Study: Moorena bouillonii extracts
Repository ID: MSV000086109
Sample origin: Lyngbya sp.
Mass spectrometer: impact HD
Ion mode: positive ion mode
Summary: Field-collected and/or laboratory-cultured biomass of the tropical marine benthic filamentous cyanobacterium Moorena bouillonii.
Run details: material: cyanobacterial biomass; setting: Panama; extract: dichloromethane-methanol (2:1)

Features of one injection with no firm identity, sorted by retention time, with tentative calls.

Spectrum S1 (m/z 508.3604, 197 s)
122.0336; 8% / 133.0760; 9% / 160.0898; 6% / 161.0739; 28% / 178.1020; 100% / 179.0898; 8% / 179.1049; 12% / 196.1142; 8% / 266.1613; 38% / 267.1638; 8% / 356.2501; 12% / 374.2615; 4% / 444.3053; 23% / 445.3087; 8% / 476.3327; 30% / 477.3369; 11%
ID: Mass differences fit CH4O to 476.3327. Fragments with one fitting formula: 133.0760 C8H9N2+. Formula: undetermined. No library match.

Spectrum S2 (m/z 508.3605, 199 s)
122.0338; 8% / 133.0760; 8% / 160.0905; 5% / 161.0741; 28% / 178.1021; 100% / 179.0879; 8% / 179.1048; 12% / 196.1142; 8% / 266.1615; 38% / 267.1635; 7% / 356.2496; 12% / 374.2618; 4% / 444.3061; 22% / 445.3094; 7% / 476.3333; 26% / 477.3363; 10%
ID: Mass differences fit CH4O to 476.3333. Fragments with one fitting formula: 133.0760 C8H9N2+. Formula: undetermined. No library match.

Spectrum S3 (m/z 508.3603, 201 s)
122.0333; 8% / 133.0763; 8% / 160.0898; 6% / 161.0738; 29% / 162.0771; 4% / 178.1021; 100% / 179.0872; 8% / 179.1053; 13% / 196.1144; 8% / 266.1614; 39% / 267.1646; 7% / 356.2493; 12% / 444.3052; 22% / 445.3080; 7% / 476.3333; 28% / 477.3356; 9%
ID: Mass differences fit CH4O to 476.3333. Fragments with one fitting formula: 133.0763 C8H9N2+. Formula: undetermined. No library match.

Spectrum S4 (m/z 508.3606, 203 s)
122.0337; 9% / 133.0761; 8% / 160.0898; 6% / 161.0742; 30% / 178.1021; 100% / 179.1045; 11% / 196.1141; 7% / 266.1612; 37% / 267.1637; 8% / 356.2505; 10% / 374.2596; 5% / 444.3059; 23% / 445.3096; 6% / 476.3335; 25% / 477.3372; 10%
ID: Mass differences fit CH4O to 476.3335. Fragments with one fitting formula: 133.0761 C8H9N2+. Formula: undetermined. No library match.

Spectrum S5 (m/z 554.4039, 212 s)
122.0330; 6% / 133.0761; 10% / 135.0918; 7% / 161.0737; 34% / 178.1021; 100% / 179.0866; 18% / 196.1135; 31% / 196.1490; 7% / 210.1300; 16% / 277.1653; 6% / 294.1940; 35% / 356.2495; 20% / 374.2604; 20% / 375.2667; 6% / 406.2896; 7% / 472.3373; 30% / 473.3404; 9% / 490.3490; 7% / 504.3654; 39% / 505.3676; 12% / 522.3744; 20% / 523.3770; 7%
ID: Fragments with one fitting formula: 135.0918 C8H11N2+, 133.0761 C8H9N2+. Formula: undetermined. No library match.

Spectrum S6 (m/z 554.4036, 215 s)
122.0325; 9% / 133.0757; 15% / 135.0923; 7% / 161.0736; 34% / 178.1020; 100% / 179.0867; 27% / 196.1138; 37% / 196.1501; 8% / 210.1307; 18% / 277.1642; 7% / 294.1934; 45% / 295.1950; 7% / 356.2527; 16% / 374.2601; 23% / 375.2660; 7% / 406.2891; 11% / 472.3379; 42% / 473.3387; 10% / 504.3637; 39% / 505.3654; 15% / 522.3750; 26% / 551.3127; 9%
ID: Mass differences fit CH4O to 522.3750. Fragments with one fitting formula: 133.0757 C8H9N2+. Formula: undetermined. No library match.

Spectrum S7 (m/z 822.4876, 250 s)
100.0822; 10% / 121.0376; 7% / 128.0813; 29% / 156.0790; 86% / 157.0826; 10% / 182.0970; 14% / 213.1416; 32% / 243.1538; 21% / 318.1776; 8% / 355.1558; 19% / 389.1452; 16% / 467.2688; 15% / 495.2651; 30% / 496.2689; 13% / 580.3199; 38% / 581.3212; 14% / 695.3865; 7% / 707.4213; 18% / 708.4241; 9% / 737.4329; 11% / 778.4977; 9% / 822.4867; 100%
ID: Mass differences fit CO2 to 778.4977. Fragments with one fitting formula: 128.0813 C5H10N3O+. Formula: undetermined. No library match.

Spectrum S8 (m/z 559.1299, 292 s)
223.0478; 6% / 224.0466; 5% / 225.0401; 6% / 226.0329; 2% / 227.0239; 4% / 266.9817; 2% / 268.9856; 3% / 269.9669; 2% / 283.0350; 3% / 284.9926; 2% / 285.9946; 4% / 286.9955; 5% / 299.0484; 6% / 300.0514; 3% / 301.0493; 6% / 301.2013; 2% / 338.2966; 3% / 355.0601; 3% / 356.0608; 3% / 357.0590; 11% C22H13O3S+ / 358.0588; 5% / 559.1288; 100% C26H25ClN6NaO3S+ (precursor)
ID: Best ion formula, uncertain: C26H25ClN6NaO3S+. A better scan would help confirm this.
Chance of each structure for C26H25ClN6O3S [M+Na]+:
- N#CCCN(C1CCCC1)S(=O)(=O)c1ccc(Nc2ncc3c(n2)-c2ccc(Cl)cc2NC(=O)C3)cc1: 8%
- [C-]#[N+]CCN(C1CCCC1)S(=O)(=O)c1ccc(Nc2ncc3c(n2)-c2ccc(Cl)cc2NC(=O)C3)cc1: 3%
- something else: 89%

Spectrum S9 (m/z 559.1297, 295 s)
73.0134; 1% / 223.0469; 4% / 224.0468; 3% / 225.0426; 5% / 226.0317; 2% C13H8NOS+ / 227.0243; 3% / 267.9843; 1% C12H6ClN2NaS+• / 281.0378; 1% / 283.0351; 1% / 284.9980; 3% / 286.0008; 1% / 286.9961; 4% / 299.0510; 4% / 300.0512; 2% / 301.0477; 6% / 302.0522; 1% / 338.2932; 1% / 355.0606; 4% / 356.0613; 2% / 357.0610; 9% / 358.0604; 3% C20H14ClNNaO2+ / 559.1296; 100% C26H25ClN6NaO3S+ (precursor)
ID: Best ion formula, uncertain: C26H25ClN6NaO3S+. A better scan would help confirm this.
Chance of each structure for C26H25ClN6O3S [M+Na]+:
- N#CCCN(C1CCCC1)S(=O)(=O)c1ccc(Nc2ncc3c(n2)-c2ccc(Cl)cc2NC(=O)C3)cc1: 8%
- [C-]#[N+]CCN(C1CCCC1)S(=O)(=O)c1ccc(Nc2ncc3c(n2)-c2ccc(Cl)cc2NC(=O)C3)cc1: 3%
- something else: 89%

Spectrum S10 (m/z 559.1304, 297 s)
223.0461; 5% C6H9ClN6Na+ / 224.0476; 3% / 225.0312; 4% / 226.0300; 2% / 227.0216; 3% / 228.0250; 1% / 268.9803; 2% C13H7ClNaOS+ / 281.0391; 1% / 283.0357; 1% / 284.9952; 2% / 285.9993; 1% C11H6ClN3NaO3+ / 286.9956; 3% / 299.0481; 4% / 300.0497; 2% / 301.0454; 6% / 302.0484; 1% / 355.0585; 3% / 356.0620; 2% C18H15ClN3OS+ / 357.0558; 7% / 358.0607; 3% / 373.0862; 2% / 559.1285; 100% C26H25ClN6NaO3S+ (precursor)
ID: Best ion formula, uncertain: C26H25ClN6NaO3S+. A better scan would help confirm this.
Chance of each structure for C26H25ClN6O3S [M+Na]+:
- N#CCCN(C1CCCC1)S(=O)(=O)c1ccc(Nc2ncc3c(n2)-c2ccc(Cl)cc2NC(=O)C3)cc1: 8%
- [C-]#[N+]CCN(C1CCCC1)S(=O)(=O)c1ccc(Nc2ncc3c(n2)-c2ccc(Cl)cc2NC(=O)C3)cc1: 3%
- something else: 89%

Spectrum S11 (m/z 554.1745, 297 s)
73.0131; 11% / 207.0139; 11% / 223.0465; 92% / 224.0472; 16% / 225.0268; 57% / 226.0258; 13% C10H9ClNO3+ / 227.0242; 7% / 266.9853; 12% / 281.0379; 22% / 282.0393; 6% / 284.9963; 48% / 285.9986; 13% / 286.9953; 8% / 299.0493; 62% / 300.0502; 21% / 301.0489; 9% C14H10ClN4O2+ / 303.0081; 5% / 355.0610; 100% C15H11N6O3S+ / 356.0608; 33% / 357.0578; 18% / 359.0195; 6% / 371.0938; 12%
ID: Best ion formula, uncertain: C26H29ClN7O3S+. This ion alone may not settle the call.

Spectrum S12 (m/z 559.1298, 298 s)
73.0140; 2% / 223.0468; 5% C6H9ClN6Na+ / 224.0466; 2% / 225.0279; 4% / 226.0317; 1% / 227.0222; 3% / 228.0232; 1% / 282.0434; 1% / 283.0320; 2% / 284.9979; 3% / 286.9951; 4% / 299.0511; 4% / 300.0519; 2% / 301.0468; 6% / 305.0046; 2% / 355.0611; 3% / 356.0609; 3% / 357.0583; 7% / 358.0597; 3% / 359.0560; 1% / 374.0903; 1% C22H13N3NaO2+ / 559.1291; 100% C26H25ClN6NaO3S+ (precursor)
ID: Best ion formula, uncertain: C26H25ClN6NaO3S+. A better scan would help confirm this.
Chance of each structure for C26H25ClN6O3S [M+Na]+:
- N#CCCN(C1CCCC1)S(=O)(=O)c1ccc(Nc2ncc3c(n2)-c2ccc(Cl)cc2NC(=O)C3)cc1: 8%
- [C-]#[N+]CCN(C1CCCC1)S(=O)(=O)c1ccc(Nc2ncc3c(n2)-c2ccc(Cl)cc2NC(=O)C3)cc1: 3%
- something else: 89%

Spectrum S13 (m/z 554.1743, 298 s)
73.0124; 10% / 167.0331; 7% / 207.0122; 8% / 223.0464; 100% / 224.0485; 21% / 225.0264; 74% / 226.0280; 15% / 266.9859; 12% / 281.0369; 18% / 284.9968; 59% / 285.9964; 14% / 286.9930; 7% C15H8ClO2S+ / 299.0505; 78% C14H16ClO3S+ / 300.0522; 23% / 301.0516; 16% / 303.0089; 7% / 355.0603; 93% / 356.0612; 45% / 357.0567; 25% / 359.0230; 10% / 371.0906; 19% / 373.0841; 7%
ID: Best ion formula, uncertain: C26H29ClN7O3S+. This ion alone may not settle the call.

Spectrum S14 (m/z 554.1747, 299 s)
73.0131; 10% / 207.0139; 18% / 223.0458; 100% / 224.0476; 13% / 225.0274; 63% / 226.0252; 19% / 266.9843; 14% / 281.0389; 19% / 282.0446; 8% / 284.9976; 73% / 285.9980; 20% / 286.9945; 13% / 299.0497; 78% / 300.0497; 22% / 301.0494; 11% / 341.0042; 7% C18H10ClO3S+ / 355.0613; 81% / 356.0636; 28% / 357.0595; 26% C19H16ClNO2S+• / 358.0591; 6% C18H9ClN7+ / 359.0192; 8% / 371.0906; 12% C18H16ClN4O3+
ID: Best ion formula, uncertain: C26H29ClN7O3S+. This ion alone may not settle the call.

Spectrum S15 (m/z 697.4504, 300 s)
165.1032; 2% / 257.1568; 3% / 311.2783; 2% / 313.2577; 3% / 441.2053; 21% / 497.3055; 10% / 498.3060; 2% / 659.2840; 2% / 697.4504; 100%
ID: Formula: undetermined. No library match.

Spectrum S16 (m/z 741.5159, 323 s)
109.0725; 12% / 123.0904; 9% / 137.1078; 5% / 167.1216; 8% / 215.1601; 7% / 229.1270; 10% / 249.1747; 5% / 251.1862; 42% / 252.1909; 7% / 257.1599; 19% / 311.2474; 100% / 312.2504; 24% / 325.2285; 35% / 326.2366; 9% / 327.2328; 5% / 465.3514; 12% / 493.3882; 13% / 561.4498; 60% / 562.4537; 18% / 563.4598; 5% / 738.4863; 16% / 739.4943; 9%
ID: Mass differences fit C6H12O6 to 561.4498. Fragments with one fitting formula: 137.1078 C8H13N2+. Formula: undetermined. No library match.

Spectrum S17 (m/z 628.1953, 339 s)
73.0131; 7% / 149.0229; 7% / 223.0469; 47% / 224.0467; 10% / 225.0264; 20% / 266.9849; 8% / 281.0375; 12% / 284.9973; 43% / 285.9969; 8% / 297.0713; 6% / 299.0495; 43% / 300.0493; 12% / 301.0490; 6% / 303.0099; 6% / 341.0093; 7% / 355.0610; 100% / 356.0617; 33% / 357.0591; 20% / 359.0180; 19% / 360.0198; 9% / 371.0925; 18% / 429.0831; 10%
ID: Ranked ion formulas (unconfirmed): C31H35NO11P+, score 0.09. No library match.

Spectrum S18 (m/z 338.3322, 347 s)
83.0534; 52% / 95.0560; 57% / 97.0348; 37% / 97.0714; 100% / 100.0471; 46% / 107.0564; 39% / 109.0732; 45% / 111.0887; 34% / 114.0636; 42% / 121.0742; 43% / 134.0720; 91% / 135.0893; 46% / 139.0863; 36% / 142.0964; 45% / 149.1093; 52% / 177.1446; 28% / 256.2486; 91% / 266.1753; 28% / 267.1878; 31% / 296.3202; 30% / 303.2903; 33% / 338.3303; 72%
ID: Mass differences fit C2H2O to 296.3202. Formula: undetermined. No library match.

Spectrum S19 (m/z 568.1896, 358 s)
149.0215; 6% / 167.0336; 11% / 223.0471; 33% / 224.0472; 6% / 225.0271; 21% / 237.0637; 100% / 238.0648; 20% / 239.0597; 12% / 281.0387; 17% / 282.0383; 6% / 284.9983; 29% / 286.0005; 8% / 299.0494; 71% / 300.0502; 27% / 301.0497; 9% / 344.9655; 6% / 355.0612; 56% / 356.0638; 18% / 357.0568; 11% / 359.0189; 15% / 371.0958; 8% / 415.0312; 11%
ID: Formula: undetermined. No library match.

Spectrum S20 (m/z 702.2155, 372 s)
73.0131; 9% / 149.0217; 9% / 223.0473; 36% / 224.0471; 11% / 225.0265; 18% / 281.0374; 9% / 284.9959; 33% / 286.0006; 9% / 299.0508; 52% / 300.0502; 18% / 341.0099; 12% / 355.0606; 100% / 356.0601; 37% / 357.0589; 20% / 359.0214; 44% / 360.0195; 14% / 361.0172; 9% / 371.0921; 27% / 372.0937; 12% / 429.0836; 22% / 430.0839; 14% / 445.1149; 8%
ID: Ranked ion formulas (unconfirmed): C32H36N3O15+, score 0.20. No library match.

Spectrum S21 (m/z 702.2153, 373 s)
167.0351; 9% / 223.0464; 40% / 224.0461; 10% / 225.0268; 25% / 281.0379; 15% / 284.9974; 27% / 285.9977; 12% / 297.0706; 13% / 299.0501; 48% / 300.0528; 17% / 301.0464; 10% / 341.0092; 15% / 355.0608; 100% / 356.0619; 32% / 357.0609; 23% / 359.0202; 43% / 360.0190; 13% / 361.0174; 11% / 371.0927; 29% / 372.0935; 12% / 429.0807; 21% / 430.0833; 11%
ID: Ranked ion formulas (unconfirmed): C32H36N3O15+, score 0.13. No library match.

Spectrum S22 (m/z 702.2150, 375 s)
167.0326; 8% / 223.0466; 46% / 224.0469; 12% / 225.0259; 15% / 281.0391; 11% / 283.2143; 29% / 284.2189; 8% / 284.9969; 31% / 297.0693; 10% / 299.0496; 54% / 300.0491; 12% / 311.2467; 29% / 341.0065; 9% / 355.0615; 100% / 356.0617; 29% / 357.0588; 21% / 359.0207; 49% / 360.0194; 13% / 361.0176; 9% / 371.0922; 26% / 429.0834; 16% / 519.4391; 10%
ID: Ranked ion formulas (unconfirmed): C32H36N3O15+, score 0.25. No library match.
